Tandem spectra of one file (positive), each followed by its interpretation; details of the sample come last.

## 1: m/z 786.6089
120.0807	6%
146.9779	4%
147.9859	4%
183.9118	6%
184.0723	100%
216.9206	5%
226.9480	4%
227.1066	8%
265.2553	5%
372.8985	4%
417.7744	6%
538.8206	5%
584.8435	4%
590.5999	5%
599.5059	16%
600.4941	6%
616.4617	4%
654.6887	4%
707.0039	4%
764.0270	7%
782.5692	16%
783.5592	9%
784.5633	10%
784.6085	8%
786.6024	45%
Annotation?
Composition C44H85NO8P+; not identified further. A better scan would help confirm this. (p = 0.93). RT = 267 s.
Peak formulas, by exact mass: m/z 120.0807 C8H10N+ | m/z 184.0723 C5H15NO4P+ | m/z 227.1066 C15H15O2+ | m/z 616.4617 C34H67NO6P+ | m/z 786.6024 precursor

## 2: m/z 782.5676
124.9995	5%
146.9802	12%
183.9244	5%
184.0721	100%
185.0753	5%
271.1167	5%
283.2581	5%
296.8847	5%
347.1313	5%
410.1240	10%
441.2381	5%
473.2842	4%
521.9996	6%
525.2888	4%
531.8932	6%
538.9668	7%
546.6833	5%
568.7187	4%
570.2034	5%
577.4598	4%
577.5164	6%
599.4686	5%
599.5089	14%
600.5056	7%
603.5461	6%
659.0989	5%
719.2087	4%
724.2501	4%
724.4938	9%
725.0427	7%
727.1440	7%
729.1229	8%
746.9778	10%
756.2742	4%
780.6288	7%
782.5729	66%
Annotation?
C44H81NO8P+; most likely C44H80NO8P as [M+H]+. No structure assigned. Class: Glycerophospholipids. (p = 0.89). RT = 269 s.
Peak formulas, by exact mass: m/z 124.9995 C2H6O4P+ | m/z 184.0721 C5H15NO4P+ | m/z 441.2381 C23H38O6P+ | m/z 577.5164 C37H69O4+ | m/z 599.4686 C38H63O5+ | m/z 724.4938 C40H71NO8P+ (C4H10 lost) | m/z 782.5729 precursor

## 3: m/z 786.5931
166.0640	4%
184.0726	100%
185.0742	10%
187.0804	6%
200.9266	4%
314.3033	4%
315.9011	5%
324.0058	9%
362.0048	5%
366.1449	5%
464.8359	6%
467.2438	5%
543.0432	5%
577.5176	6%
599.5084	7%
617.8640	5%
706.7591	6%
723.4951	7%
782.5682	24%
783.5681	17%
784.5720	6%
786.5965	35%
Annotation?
Composition C44H85NO8P+; not identified further. A better scan would help confirm this. (p = 0.91). RT = 268 s.
Peak formulas, by exact mass: m/z 166.0640 C12H8N+ | m/z 184.0726 C5H15NO4P+ | m/z 314.3033 C19H40NO2+ | m/z 577.5176 C37H69O4+ | m/z 786.5965 precursor

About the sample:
Sample origin: Homo sapiens
Instrument: maXis
Dataset: DrugMetabolism
